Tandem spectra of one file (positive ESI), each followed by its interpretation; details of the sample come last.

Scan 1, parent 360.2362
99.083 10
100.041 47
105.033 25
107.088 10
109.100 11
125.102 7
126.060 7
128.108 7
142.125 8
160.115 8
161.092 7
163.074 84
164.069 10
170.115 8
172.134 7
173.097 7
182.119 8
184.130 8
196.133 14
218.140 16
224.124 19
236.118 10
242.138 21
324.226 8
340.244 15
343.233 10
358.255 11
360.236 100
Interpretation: Tentative formulas, best first: C18H34NO6+ (64% of fragment height). Fragments with one fitting formula: 100.041 C4H6NO2+. Retention time: 3.7 min.

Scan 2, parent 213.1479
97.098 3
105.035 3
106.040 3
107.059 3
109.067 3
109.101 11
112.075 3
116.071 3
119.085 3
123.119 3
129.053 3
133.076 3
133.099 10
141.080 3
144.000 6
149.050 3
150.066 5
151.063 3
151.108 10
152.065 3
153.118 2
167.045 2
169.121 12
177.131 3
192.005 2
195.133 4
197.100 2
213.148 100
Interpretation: Ion formula probably C12H21O3+. Retention time: 3.8 min.

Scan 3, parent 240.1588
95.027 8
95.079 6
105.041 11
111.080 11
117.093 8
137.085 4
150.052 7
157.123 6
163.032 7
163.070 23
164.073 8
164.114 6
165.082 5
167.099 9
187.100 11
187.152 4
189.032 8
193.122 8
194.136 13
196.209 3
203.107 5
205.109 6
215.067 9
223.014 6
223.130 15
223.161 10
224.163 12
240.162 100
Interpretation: Ion formula probably C13H22NO3+. A better scan would help confirm this. Retention time: 3.8 min.

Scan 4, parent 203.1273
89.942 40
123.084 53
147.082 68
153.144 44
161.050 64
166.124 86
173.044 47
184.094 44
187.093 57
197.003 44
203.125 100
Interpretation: Composition C10H19O4+; not identified further. A better scan would help confirm this. Much of the strong signal is not assigned to this ion. Retention time: 3.9 min.

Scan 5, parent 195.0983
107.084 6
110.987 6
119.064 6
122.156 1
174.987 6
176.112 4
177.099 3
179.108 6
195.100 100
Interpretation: Composition C9H16NaO3+; not identified further. This ion alone may not settle the call. Retention time: 3.9 min.

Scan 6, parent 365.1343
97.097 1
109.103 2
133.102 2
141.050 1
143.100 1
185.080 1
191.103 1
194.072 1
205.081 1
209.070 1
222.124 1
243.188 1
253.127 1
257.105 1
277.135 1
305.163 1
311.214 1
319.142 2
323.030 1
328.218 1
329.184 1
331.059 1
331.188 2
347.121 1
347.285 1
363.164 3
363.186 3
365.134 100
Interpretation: Ion formula probably C20H22NaO5+. This ion alone may not settle the call. Retention time: 4.0 min.

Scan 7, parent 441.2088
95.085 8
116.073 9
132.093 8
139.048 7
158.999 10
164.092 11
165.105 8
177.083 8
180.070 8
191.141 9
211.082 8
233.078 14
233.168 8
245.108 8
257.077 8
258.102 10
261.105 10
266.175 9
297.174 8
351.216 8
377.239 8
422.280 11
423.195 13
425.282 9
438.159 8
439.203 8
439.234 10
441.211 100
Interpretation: Ion formula probably C20H34NaO9+. This ion alone may not settle the call. Retention time: 4.1 min.

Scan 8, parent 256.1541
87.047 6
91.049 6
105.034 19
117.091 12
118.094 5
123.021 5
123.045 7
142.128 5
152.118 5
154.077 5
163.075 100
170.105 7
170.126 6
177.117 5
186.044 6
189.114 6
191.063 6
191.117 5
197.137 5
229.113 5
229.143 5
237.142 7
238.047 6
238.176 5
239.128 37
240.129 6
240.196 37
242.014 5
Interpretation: Ion formula probably C13H22NO4+. Retention time: 4.1 min.
Fragment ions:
  105.034 = C7H5O+
  117.091 = C6H13O2+
  123.045 = C7H7O2+
  163.075 = C10H11O2+
  189.114 = C9H17O4+
  229.143 = C12H21O4+
  239.128 = C13H19O4+

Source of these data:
Source: Homo sapiens
Acquired on: maXis
Material: skin swab
Extract: 80% methanol
Method: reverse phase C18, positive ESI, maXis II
Treatment: decomposition of donor body outdoors
Clinical group: deceased
Study: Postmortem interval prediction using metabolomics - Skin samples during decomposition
